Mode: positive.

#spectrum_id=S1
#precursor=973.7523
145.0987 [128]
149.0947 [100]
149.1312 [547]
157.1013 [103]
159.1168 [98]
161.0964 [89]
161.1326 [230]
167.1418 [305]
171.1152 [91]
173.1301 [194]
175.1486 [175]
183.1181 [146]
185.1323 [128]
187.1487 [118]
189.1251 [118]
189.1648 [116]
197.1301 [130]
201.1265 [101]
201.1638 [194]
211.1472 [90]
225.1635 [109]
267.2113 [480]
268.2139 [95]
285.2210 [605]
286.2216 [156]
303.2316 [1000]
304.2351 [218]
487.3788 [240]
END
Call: [2M+H]+ of C31H50O4; a weak lead is CCC=CCC=CCC=CCC=CCC=CCCCC(=O)OC(CCCCCCCC)CC(=O)O or something close to it. Another ion of the same compound would help confirm this. RT = 6.0 min.
Annotated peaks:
159.1168 = C12H15+
161.0964 = C11H13O+
161.1326 = C12H17+
167.1418 = C11H19O+
175.1486 = C13H19+
185.1323 = C14H17+
187.1487 = C14H19+
201.1265 = C14H17O+
201.1638 = C15H21+
211.1472 = C16H19+
225.1635 = C17H21+
267.2113 = C20H27+
285.2210 = C20H29O+
303.2316 = C20H31O2+
487.3788 = C31H51O4+

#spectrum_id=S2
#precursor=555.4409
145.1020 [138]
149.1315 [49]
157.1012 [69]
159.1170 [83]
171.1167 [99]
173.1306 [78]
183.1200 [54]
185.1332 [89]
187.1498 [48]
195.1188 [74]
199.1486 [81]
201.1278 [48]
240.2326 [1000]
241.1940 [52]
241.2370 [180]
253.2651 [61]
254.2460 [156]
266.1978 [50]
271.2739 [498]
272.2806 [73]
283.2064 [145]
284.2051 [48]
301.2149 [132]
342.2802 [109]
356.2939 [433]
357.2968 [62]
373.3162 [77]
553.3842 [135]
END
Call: Low-mass fragments fit 171.1167 C13H15+, 159.1170 C12H15+. No confident formula. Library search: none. RT = 6.1 min

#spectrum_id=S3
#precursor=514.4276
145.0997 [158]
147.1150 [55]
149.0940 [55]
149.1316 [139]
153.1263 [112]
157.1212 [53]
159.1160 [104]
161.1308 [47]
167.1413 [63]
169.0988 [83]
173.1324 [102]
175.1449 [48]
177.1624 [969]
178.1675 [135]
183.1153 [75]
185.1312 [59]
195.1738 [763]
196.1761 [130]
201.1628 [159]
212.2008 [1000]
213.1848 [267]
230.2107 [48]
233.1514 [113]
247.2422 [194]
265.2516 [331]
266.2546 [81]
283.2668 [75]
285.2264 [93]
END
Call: Low-mass fragments fit 173.1324 C13H17+, 159.1160 C12H15+, 149.1316 C11H17+. No confident formula. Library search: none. RT = 6.1 min

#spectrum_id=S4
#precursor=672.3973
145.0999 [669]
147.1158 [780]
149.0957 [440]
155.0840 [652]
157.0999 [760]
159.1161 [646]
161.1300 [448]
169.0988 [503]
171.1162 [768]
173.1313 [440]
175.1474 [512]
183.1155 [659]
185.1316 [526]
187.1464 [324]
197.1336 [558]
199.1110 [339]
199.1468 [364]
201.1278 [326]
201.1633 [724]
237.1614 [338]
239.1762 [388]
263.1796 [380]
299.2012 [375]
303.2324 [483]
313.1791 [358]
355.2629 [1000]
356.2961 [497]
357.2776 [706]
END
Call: Low-mass fragments fit 173.1313 C13H17+, 171.1162 C13H15+, 159.1161 C12H15+, 149.0957 C10H13O+, 147.1158 C11H15+. No confident formula. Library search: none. RT = 6.2 min

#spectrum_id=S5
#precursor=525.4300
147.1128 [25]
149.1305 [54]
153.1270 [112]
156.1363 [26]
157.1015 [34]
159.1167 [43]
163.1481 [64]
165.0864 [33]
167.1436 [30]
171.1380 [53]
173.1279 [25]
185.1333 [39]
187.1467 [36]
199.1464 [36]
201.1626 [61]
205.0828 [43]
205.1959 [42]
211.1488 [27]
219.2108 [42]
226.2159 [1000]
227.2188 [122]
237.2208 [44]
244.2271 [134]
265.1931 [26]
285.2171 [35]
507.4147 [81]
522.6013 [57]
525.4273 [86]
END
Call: The ion is C35H57O3+. Another ion of the same compound would help confirm this. Much of the strong signal is not assigned to this ion. RT = 6.5 min

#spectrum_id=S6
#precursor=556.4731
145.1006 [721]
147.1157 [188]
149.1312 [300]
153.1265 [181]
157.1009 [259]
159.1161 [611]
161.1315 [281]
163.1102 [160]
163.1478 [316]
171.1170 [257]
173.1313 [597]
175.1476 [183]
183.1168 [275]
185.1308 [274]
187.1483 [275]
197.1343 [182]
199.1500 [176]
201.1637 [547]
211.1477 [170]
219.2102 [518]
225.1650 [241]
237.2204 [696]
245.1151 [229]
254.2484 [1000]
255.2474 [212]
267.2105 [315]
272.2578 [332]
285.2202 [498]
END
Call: Candidate ion formulas, none certain: C36H62NO3+ 0.85. Assuming C36H62NO3+: fragments: 285.2202 C20H29O+, 272.2578 C16H34NO2+, 267.2105 C20H27+, 254.2484 C16H32NO+, 237.2204 C16H29O+, 219.2102 C16H27+, 211.1477 C16H19+, 201.1637 C15H21+, 187.1483 C14H19+, 183.1168 C14H15+, 175.1476 C13H19+, 173.1313 C13H17+, 171.1170 C13H15+, 163.1478 C12H19+, 161.1315 C12H17+, 159.1161 C12H15+, 153.1265 C10H17O+, 147.1157 C11H15+. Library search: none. RT = 6.5 min

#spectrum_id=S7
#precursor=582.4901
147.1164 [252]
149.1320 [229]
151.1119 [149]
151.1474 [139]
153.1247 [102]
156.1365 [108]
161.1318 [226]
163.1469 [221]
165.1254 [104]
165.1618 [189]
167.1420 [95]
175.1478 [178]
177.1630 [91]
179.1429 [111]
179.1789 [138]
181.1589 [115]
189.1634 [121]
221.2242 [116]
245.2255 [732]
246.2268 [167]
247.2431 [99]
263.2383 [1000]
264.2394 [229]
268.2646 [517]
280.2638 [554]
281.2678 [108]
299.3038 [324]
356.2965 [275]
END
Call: Low-mass fragments fit 161.1318 C12H17+, 151.1474 C11H19+, 151.1119 C10H15O+, 149.1320 C11H17+, 147.1164 C11H15+. No confident formula. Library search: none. RT = 6.6 min

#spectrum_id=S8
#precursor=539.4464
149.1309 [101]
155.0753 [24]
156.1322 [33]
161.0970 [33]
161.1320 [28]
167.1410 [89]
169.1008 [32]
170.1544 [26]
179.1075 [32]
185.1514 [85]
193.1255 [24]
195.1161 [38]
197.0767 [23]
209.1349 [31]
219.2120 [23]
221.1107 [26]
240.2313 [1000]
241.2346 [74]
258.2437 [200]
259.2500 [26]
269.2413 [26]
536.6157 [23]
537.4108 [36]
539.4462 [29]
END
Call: The ion is C36H59O3+. Another ion of the same compound would help confirm this. Much of the strong signal is not assigned to this ion. RT = 6.7 min

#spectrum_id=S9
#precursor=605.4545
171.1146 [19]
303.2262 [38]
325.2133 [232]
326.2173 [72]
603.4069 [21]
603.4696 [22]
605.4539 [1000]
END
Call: [M+Na]+ of C38H62O4; probably CCC=CCC=CCC=CCC=CCC=CCCCC(=O)OC(CC=CCCCCCCCC(=O)O)CCCCCC or a near isomer. Another ion of the same compound would help confirm this. RT = 6.8 min.
Annotated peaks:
325.2133 = C20H30NaO2+
605.4539 = C38H62NaO4+ precursor

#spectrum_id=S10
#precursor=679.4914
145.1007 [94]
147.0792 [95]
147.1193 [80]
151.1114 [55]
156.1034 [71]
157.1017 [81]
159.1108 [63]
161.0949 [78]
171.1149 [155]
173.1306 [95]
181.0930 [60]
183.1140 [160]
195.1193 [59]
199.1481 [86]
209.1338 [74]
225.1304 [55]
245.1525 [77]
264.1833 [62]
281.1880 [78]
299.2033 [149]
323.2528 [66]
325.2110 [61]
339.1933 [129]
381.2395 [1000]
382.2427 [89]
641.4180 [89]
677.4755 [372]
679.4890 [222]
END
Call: Best ion formula, uncertain: C41H68NaO6+. RT = 7.0 min.
Annotated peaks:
147.0792 = C10H11O+
151.1114 = C10H15O+
161.0949 = C11H13O+
199.1481 = C15H19+
245.1525 = C16H21O2+
281.1880 = C18H26NaO+
381.2395 = C23H34NaO3+
679.4890 = C41H68NaO6+ precursor

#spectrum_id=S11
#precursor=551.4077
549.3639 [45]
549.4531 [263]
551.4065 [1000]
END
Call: The ion is C34H56NaO4+. Another ion of the same compound would help confirm this. RT = 7.0 min

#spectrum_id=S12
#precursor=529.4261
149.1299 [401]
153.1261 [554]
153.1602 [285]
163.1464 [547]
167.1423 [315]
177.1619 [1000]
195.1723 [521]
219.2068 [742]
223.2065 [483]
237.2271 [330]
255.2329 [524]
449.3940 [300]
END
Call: The ion is C34H57O4+. Much of the strong signal is not assigned to this ion. RT = 7.0 min

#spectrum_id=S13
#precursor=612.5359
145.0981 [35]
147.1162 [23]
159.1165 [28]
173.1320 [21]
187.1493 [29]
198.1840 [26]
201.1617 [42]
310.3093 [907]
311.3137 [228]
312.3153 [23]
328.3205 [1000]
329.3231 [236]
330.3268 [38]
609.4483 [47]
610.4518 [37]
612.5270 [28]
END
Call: Tentatively the lipid Cer 40:6;O2 (C40H69NO3, [M+H]+). RT = 7.1 min.
Annotated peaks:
310.3093 = C20H40NO+
328.3205 = C20H42NO2+
612.5270 = C40H70NO3+ precursor

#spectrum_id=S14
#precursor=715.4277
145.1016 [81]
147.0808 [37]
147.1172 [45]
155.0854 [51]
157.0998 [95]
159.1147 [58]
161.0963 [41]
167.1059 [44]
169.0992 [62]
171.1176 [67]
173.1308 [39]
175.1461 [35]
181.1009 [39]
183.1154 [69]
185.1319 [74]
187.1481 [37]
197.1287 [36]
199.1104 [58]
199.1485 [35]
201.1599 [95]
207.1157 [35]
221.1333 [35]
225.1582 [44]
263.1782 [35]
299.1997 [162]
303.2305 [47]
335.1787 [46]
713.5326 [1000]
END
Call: Best ion formula, uncertain: C37H63O13+. Much of the strong signal is not assigned to this ion. RT = 7.2 min

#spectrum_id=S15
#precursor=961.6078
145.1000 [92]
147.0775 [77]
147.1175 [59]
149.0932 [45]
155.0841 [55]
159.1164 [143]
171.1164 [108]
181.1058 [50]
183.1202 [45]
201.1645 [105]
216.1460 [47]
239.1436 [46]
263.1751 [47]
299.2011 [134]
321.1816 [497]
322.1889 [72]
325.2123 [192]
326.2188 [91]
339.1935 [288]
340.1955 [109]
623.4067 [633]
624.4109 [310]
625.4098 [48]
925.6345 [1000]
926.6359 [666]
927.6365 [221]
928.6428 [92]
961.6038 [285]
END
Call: Low-mass fragments fit 171.1164 C13H15+, 159.1164 C12H15+. No confident formula. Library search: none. RT = 7.9 min

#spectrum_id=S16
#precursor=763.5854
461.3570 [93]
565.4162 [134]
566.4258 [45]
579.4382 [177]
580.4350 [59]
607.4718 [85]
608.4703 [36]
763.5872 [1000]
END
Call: Best ion formula, uncertain: C47H80NaO6+. RT = 8.1 min

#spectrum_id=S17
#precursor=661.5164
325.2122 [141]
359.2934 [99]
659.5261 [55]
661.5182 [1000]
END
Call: Best ion formula, uncertain: C39H72NaO6+. What was isolated is the M+2 isotope of that ion. RT = 8.2 min

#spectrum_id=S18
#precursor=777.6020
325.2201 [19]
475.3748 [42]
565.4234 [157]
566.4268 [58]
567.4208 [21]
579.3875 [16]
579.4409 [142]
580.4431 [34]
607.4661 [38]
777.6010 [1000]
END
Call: Best ion formula, uncertain: C48H82NaO6+. RT = 8.4 min.
Annotated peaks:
475.3748 = C28H52NaO4+
579.4409 = C38H59O4+
607.4661 = C38H64NaO4+
777.6010 = C48H82NaO6+ precursor

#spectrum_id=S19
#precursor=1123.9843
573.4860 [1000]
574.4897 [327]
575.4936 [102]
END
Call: Best ion formula, uncertain: C70H132NaO8+. Another ion of the same compound would help confirm this. Much of the strong signal is not assigned to this ion. RT = 8.5 min

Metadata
Mass spectrometer: maXis
Study design: Synthetic mixtures of acyl esters were made by esterification with fatty acids of different chain lengths and analysed by LC-MS/MS to create reference MS/MS spectra. These spectra support reverse metabolomics searches of public data. No biological comparison is designed.
Material: synthetic acyl ester mixture with fatty acid C20:5
Method: LC-MS/MS, maXis Q-ToF, positive mode
Run type: standard
Project: Synthetic mixtures of acyl esters
Keywords: acyl esters, lipid
